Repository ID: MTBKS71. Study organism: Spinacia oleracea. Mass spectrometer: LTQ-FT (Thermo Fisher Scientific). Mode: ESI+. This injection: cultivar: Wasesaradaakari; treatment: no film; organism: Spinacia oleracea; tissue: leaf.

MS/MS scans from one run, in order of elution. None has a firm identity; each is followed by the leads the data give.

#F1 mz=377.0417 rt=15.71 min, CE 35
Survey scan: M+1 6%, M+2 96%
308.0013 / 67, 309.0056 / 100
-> Reads as inorganic or metal-containing ion. This scan alone may not settle the call. (p = 0.78)

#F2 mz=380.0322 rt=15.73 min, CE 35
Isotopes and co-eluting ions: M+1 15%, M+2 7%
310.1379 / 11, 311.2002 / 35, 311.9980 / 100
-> Reads as inorganic or metal-containing ion. This scan alone may not settle the call. (p = 0.78)

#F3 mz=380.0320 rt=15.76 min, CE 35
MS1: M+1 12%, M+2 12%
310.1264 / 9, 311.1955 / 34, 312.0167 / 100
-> Reads as inorganic or metal-containing ion. This scan alone may not settle the call. (p = 0.78)

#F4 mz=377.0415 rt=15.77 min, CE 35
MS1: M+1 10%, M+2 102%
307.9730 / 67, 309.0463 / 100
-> Reads as inorganic or metal-containing ion. This scan alone may not settle the call. (p = 0.78)

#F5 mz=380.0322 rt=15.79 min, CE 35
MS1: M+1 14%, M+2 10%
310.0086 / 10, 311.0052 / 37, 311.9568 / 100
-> Reads as inorganic or metal-containing ion. This scan alone may not settle the call. (p = 0.78)

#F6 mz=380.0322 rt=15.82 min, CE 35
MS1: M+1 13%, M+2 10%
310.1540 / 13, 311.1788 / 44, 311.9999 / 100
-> Reads as inorganic or metal-containing ion. This scan alone may not settle the call. (p = 0.78)

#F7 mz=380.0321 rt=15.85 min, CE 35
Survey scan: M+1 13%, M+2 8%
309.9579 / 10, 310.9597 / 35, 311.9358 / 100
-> Reads as inorganic or metal-containing ion. This scan alone may not settle the call. (p = 0.78)

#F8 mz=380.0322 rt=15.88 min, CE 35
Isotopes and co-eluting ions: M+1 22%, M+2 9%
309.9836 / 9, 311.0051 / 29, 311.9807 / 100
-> Reads as inorganic or metal-containing ion. This scan alone may not settle the call. (p = 0.78)

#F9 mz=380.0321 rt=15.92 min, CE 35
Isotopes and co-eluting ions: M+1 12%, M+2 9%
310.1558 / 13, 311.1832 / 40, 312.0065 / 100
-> Reads as inorganic or metal-containing ion. This scan alone may not settle the call. (p = 0.78)

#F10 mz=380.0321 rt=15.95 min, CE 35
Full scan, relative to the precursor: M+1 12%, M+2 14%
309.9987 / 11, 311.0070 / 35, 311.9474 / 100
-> Reads as inorganic or metal-containing ion. This scan alone may not settle the call. (p = 0.78)

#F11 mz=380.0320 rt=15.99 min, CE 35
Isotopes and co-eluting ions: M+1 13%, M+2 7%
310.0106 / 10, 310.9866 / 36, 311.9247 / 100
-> Reads as inorganic or metal-containing ion. (p = 0.80)

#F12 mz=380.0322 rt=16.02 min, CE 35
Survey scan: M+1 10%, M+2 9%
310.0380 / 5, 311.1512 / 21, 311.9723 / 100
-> Reads as inorganic or metal-containing ion. This scan alone may not settle the call. (p = 0.78)

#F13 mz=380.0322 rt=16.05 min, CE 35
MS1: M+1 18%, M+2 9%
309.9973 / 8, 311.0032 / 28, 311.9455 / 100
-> Reads as inorganic or metal-containing ion. This scan alone may not settle the call. (p = 0.78)

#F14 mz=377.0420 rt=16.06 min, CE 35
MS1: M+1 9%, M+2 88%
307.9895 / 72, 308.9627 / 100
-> Reads as inorganic or metal-containing ion. This scan alone may not settle the call. (p = 0.78)

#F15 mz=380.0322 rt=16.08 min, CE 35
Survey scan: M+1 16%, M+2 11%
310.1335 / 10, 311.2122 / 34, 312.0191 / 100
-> Reads as inorganic or metal-containing ion. This scan alone may not settle the call. (p = 0.78)

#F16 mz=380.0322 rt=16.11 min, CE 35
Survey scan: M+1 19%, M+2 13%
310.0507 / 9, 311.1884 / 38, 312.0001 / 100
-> Reads as inorganic or metal-containing ion. This scan alone may not settle the call. (p = 0.78)

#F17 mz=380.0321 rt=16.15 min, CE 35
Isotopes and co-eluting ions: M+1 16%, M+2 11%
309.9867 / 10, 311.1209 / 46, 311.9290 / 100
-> Reads as inorganic or metal-containing ion. This scan alone may not settle the call. (p = 0.78)

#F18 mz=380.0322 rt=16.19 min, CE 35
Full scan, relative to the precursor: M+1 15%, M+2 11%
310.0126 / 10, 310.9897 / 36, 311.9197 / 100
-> Reads as inorganic or metal-containing ion. (p = 0.80)

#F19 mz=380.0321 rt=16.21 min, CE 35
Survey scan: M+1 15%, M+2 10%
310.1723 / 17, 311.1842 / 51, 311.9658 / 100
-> Reads as inorganic or metal-containing ion. This scan alone may not settle the call. (p = 0.78)
